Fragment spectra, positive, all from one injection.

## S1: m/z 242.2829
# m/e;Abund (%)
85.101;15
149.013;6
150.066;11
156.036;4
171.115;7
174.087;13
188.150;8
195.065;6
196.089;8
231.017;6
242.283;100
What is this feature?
Ion formula C16H36N+; adduct and structure open. Eluted at 508 s.

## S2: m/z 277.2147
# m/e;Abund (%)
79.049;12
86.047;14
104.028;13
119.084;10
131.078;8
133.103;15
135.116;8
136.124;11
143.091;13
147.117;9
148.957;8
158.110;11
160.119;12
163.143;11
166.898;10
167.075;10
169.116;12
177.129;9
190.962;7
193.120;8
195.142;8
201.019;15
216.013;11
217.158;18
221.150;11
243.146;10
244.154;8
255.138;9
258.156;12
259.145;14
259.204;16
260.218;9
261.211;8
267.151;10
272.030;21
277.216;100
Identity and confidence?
Best ion formula, uncertain: C18H29O2+. Some main peaks are unassigned, so the spectrum may be mixed. Eluted at 508 s.

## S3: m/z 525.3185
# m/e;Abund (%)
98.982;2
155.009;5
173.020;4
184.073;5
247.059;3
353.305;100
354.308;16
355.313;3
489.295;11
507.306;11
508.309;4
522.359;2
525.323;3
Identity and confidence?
Tentatively the lipid LPG 19:1 (C25H49O9P, [M+H]+). Estimated probability 0.59. Eluted at 509 s.
Fragment ions: m/z 155.009 C3H8O5P+ | m/z 173.020 C3H10O6P+ | m/z 353.305 C22H41O3+ | m/z 489.295 C25H46O7P+ (2 H2O lost) | m/z 507.306 C25H48O8P+ (H2O lost)

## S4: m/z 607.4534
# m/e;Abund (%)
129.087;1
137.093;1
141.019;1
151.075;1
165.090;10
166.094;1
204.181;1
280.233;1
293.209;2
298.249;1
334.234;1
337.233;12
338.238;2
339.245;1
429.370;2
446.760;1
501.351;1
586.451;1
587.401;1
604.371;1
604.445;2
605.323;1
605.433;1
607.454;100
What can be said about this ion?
Best ion formula, uncertain: C34H64NaO7+. Eluted at 510 s.
Fragment ions: m/z 137.093 C7H14NaO+ | m/z 151.075 C9H11O2+ | m/z 165.090 C10H13O2+ | m/z 337.233 C18H34NaO4+ | m/z 429.370 C27H50NaO2+ | m/z 607.454 C34H64NaO7+ (precursor)

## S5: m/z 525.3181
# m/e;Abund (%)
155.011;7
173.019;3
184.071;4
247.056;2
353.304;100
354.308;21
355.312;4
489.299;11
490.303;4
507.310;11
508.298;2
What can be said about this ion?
Tentatively the lipid LPG 19:1 (C25H49O9P, [M+H]+). Estimated probability 0.59. Eluted at 510 s.
Fragment ions: m/z 353.304 C22H41O3+

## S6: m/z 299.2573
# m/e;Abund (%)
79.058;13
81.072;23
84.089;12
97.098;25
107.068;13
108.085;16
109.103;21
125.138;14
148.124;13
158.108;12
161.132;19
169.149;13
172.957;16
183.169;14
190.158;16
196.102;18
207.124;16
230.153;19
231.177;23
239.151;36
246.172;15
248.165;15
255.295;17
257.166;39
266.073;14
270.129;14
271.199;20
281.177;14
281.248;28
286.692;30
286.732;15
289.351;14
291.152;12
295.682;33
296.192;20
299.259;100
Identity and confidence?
Best ion formula, uncertain: C18H35O3+. Eluted at 510 s.

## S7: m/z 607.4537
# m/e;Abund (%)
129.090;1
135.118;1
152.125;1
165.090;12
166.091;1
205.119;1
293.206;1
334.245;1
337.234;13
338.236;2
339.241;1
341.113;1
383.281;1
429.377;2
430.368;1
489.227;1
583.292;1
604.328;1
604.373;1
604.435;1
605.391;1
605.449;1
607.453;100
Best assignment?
Best ion formula, uncertain: C34H64NaO7+. Eluted at 511 s.
Fragment ions: m/z 165.090 C10H13O2+ | m/z 205.119 C11H18NaO2+ | m/z 293.206 C16H30NaO3+ | m/z 607.453 C34H64NaO7+ (precursor)

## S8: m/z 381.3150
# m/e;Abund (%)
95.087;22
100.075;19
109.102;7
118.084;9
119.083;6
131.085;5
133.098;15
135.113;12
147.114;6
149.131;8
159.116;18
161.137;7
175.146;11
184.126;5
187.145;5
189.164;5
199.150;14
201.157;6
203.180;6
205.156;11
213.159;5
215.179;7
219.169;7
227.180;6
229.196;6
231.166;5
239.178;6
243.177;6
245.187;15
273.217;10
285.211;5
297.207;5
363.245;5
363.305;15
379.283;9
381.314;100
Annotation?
Best ion formula, uncertain: C27H41O+. Eluted at 514 s.

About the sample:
Organism: Mus musculus
MS platform: maXis
Study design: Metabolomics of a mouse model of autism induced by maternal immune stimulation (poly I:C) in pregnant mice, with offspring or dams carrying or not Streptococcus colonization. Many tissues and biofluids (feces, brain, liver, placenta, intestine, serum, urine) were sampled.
Sample: material: feces
Title: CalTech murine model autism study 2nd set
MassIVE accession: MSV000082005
